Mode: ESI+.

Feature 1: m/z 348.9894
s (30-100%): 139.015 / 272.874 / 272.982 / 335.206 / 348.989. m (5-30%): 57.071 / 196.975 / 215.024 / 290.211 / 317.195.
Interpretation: Likely Tris(1-chloro-2-propyl)phosphate, CC(CCl)OP(=O)(OC(C)CCl)OC(C)CCl or a close isomer (C9H18Cl3O4P, [M+Na]+). Class: Organic phosphoric acids and derivatives. RT 816 s.
Ranked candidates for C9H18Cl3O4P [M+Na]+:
Tris(1-chloro-2-propyl)phosphate, CC(CCl)OP(=O)(OC(C)CCl)OC(C)CCl: 0.46
Tris(3-chloropropyl) phosphate, O=P(OCCCCl)(OCCCCl)OCCCCl: 0.09
Tris(2-chloropropyl) phosphate, CC(Cl)COP(=O)(OCC(C)Cl)OCC(C)Cl: 0.06
bis(1-chloropropan-2-yl) 2-chloropropyl phosphate, CC(Cl)COP(=O)(OC(C)CCl)OC(C)CCl: 0.05
something else: 0.34
Peaks:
57.071 = C4H9+
272.982 = C6H13Cl2NaO4P+ (C3H5Cl lost)
348.989 = precursor

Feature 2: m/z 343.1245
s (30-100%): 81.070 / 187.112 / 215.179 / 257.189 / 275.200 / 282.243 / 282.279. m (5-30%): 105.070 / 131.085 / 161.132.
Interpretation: Fragments with one fitting formula: 161.132 C12H17+, 131.085 C10H11+, 105.070 C8H9+, 81.070 C6H9+. No formula scored well. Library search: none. RT 819 s.

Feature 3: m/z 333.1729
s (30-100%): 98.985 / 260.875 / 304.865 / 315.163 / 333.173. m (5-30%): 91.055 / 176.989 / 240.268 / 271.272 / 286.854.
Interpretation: Neutral losses: H2O to 315.163. Fragments with one fitting formula: 91.055 C7H7+. No formula scored well. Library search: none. RT 820 s.

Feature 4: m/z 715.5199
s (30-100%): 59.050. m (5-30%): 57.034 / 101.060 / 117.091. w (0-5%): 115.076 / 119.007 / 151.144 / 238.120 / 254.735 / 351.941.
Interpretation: Likely PPG (12), CC(O)COC(C)COC(C)COC(C)COC(C)COC(C)COC(C)COC(C)COC(C)COC(C)COC(C)COC(C)CO (C36H74O13, [M+H]+). RT 825 s.
Ranked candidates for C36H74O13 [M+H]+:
PPG (12), CC(O)COC(C)COC(C)COC(C)COC(C)COC(C)COC(C)COC(C)COC(C)COC(C)COC(C)COC(C)CO: 0.90
something else: 0.10
Peaks:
57.034 = C3H5O+
59.050 = C3H7O+
101.060 = C5H9O2+
117.091 = C6H13O2+

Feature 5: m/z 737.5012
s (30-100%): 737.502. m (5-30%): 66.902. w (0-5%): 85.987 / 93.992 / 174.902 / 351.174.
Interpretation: Composition C36H74NaO13+; not identified further. This ion alone may not settle the call. RT 831 s.

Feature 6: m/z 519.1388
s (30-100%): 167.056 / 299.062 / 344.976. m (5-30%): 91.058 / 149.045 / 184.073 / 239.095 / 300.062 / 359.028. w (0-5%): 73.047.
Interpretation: Reads as siloxane background ion. RT 831 s.

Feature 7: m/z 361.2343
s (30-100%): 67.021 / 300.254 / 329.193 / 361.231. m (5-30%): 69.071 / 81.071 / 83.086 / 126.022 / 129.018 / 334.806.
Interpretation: Fragments with one fitting formula: 83.086 C6H11+, 81.071 C6H9+, 69.071 C5H9+. No formula scored well. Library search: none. RT 832 s.

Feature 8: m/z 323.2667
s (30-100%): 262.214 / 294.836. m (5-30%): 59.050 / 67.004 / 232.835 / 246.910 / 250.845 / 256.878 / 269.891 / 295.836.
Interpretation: Fragments with one fitting formula: 59.050 C3H7O+. No formula scored well. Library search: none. RT 833 s.

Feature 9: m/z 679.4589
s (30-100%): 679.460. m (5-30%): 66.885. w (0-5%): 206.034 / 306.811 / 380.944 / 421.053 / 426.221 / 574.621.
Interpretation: Composition C33H68NaO12+; not identified further. This ion alone may not settle the call. RT 834 s.

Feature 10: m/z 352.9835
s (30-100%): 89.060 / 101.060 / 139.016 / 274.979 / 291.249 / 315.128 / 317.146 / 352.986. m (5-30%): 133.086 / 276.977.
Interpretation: Fragments with one fitting formula: 133.086 C6H13O3+, 101.060 C5H9O2+, 89.060 C4H9O2+. Possible markers: 133.086 (polyethylene glycol unit), 89.060 (polyethylene glycol unit). No formula scored well. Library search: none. RT 835 s.

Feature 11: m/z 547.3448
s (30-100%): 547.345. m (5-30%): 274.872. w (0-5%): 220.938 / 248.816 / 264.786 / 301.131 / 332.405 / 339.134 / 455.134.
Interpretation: Composition C26H52NaO10+; not identified further. This ion alone may not settle the call. RT 836 s.

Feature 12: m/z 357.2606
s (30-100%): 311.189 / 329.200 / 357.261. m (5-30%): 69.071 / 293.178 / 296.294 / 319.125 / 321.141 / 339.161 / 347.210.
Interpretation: Fragments with one fitting formula: 69.071 C5H9+. No formula scored well. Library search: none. RT 838 s.

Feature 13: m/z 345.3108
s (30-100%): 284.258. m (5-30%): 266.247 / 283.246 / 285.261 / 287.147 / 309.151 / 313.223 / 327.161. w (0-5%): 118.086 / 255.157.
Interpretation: Candidate ion formulas, none certain: C19H41N2O3+ 0.11. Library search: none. RT 838 s.

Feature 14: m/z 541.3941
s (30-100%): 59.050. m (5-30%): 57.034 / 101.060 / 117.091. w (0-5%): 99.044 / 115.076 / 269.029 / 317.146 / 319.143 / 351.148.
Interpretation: Likely PPG (9), CC(O)COC(C)COC(C)COC(C)COC(C)COC(C)COC(C)COC(C)COC(C)CO (C27H56O10, [M+H]+). Class: Organooxygen compounds. RT 842 s.
Ranked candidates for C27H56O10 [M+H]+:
PPG (9), CC(O)COC(C)COC(C)COC(C)COC(C)COC(C)COC(C)COC(C)COC(C)CO: 0.71
something else: 0.29
Peaks:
57.034 = C3H5O+
59.050 = C3H7O+
101.060 = C5H9O2+
117.091 = C6H13O2+

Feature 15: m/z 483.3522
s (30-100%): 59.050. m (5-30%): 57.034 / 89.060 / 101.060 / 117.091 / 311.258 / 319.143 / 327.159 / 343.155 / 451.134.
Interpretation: Likely PPG (8), CC(O)COC(C)COC(C)COC(C)COC(C)COC(C)COC(C)COC(C)CO or a close isomer (C24H50O9, [M+H]+). Class: Organooxygen compounds. RT 846 s.
Ranked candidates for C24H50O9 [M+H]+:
PPG (8), CC(O)COC(C)COC(C)COC(C)COC(C)COC(C)COC(C)COC(C)CO: 0.21
CC(O)COC(C)COC(C)COC(C)COCC(C)OCC(C)OCC(C)OCC(C)O: 0.12
something else: 0.67
Peaks:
57.034 = C3H5O+
59.050 = C3H7O+
89.060 = C4H9O2+
101.060 = C5H9O2+
117.091 = C6H13O2+

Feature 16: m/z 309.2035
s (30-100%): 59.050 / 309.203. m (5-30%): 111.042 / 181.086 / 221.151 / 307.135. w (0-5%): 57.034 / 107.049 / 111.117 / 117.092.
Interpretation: [M+Na]+ of C16H30O4; best candidate, uncertain: 2,2,4-Trimethyl-1,3-pentadienol diisobutyrate, CC(C)C(=O)OCC(C)(C)C(OC(=O)C(C)C)C(C)C. RT 847 s.
Ranked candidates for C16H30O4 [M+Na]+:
2,2,4-Trimethyl-1,3-pentadienol diisobutyrate, CC(C)C(=O)OCC(C)(C)C(OC(=O)C(C)C)C(C)C: 0.51
something else: 0.49
Peaks:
57.034 = C3H5O+
59.050 = C3H7O+
107.049 = C7H7O+
111.042 = C4H8NaO2+
111.117 = C8H15+
117.092 = C6H13O2+
221.151 = C12H22NaO2+ (C4H8O2 lost)
309.203 = precursor

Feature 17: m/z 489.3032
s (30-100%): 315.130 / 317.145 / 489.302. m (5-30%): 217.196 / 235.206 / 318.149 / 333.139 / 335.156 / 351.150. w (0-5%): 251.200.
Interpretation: Composition C23H46NaO9+; not identified further. This ion alone may not settle the call. Some main peaks are unassigned, so the spectrum may be mixed. RT 847 s.

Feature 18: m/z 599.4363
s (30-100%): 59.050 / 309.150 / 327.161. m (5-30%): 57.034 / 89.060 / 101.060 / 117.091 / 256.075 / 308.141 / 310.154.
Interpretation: Ion formula probably C30H63O11+. RT 849 s.

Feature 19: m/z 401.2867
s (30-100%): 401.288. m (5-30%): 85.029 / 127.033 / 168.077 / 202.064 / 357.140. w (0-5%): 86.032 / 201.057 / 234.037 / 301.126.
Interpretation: Fragments with one fitting formula: 168.077 C7H10N3O2+, 85.029 C4H5O2+. No formula scored well. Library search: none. RT 850 s.

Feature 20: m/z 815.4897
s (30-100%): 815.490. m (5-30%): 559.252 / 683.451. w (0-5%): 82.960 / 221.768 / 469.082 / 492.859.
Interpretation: Ion formula probably C44H72NaO12+. This scan alone may not settle the call. RT 853 s.
Peaks:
559.252 = C28H40NaO10+
683.451 = C39H64NaO8+
815.490 = precursor

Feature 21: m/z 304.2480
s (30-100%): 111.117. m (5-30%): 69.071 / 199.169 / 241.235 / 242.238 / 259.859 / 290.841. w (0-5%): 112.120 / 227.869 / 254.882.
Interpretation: [M+NH4]+ of C16H30O4; best candidate, uncertain: 2,2,4-Trimethyl-1,3-pentadienol diisobutyrate, CC(C)C(=O)OCC(C)(C)C(OC(=O)C(C)C)C(C)C. RT 854 s.
Ranked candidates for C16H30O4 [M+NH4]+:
2,2,4-Trimethyl-1,3-pentadienol diisobutyrate, CC(C)C(=O)OCC(C)(C)C(OC(=O)C(C)C)C(C)C: 0.69
(3-butanoyloxy-2,2,4-trimethylpentyl) butanoate, CCCC(=O)OCC(C)(C)C(OC(=O)CCC)C(C)C: 0.05
something else: 0.26
Peaks:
69.071 = C5H9+
111.117 = C8H15+
199.169 = C12H23O2+

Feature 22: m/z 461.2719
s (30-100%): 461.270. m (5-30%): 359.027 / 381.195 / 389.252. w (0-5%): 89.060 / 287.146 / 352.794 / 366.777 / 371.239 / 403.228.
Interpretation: Fragments with one fitting formula: 89.060 C4H9O2+. Possible markers: 89.060 (polyethylene glycol unit). No formula scored well. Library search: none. RT 858 s.

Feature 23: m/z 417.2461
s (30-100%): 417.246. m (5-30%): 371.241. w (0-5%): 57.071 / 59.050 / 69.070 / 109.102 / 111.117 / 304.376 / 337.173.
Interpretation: Neutral losses: CH2O2 to 371.241. Candidate ion formulas, none certain: C25H37O3S+ 0.69. Under C25H37O3S+: assigned ions: 371.241 C24H35OS+, 111.117 C8H15+, 109.102 C8H13+, 69.070 C5H9+, 59.050 C3H7O+, 57.071 C4H9+. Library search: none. RT 860 s.

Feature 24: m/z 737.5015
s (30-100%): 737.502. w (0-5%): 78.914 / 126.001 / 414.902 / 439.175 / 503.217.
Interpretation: Ion formula probably C36H74NaO13+. This ion alone may not settle the call. RT 863 s.

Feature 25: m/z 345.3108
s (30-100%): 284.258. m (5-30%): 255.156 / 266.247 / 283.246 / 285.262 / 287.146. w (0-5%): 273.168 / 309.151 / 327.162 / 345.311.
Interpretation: Candidate ion formulas, none certain: C19H41N2O3+ 0.23. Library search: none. RT 863 s.

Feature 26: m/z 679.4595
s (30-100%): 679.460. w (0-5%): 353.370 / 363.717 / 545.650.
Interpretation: Composition C33H68NaO12+; not identified further. This ion alone may not settle the call. RT 864 s.

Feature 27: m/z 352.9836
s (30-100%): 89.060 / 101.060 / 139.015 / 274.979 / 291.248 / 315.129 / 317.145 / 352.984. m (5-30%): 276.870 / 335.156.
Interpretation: Fragments with one fitting formula: 101.060 C5H9O2+, 89.060 C4H9O2+. Possible markers: 89.060 (polyethylene glycol unit). No formula scored well. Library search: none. RT 865 s.

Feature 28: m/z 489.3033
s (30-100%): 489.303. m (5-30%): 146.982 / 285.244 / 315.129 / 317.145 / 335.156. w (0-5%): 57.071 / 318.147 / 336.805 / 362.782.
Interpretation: Composition C23H46NaO9+; not identified further. This ion alone may not settle the call. RT 868 s.

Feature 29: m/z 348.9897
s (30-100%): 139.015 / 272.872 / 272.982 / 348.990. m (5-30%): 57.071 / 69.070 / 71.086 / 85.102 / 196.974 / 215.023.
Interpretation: Likely Tris(1-chloro-2-propyl)phosphate, CC(CCl)OP(=O)(OC(C)CCl)OC(C)CCl or a close isomer (C9H18Cl3O4P, [M+Na]+). Class: Organic phosphoric acids and derivatives. RT 870 s.
Ranked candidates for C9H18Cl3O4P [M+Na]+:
Tris(1-chloro-2-propyl)phosphate, CC(CCl)OP(=O)(OC(C)CCl)OC(C)CCl: 0.47
Tris(3-chloropropyl) phosphate, O=P(OCCCCl)(OCCCCl)OCCCCl: 0.09
Tris(2-chloropropyl) phosphate, CC(Cl)COP(=O)(OCC(C)Cl)OCC(C)Cl: 0.06
bis(1-chloropropan-2-yl) 2-chloropropyl phosphate, CC(Cl)COP(=O)(OC(C)CCl)OC(C)CCl: 0.05
something else: 0.33
Peaks:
57.071 = C4H9+
69.070 = C5H9+
71.086 = C5H11+
85.102 = C6H13+
215.023 = C6H13ClO4P+
348.990 = precursor

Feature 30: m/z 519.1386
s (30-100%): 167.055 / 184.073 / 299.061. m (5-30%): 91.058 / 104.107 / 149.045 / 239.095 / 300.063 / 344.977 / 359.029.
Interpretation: Reads as siloxane background ion. RT 873 s.

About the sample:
Species: Bathymodiolus puteoserpentis
Instrument: Q Exactive
Preparation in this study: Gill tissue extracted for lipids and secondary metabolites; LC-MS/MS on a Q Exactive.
Sample: material: gill tissue
Data set: Bathymodiolus comp
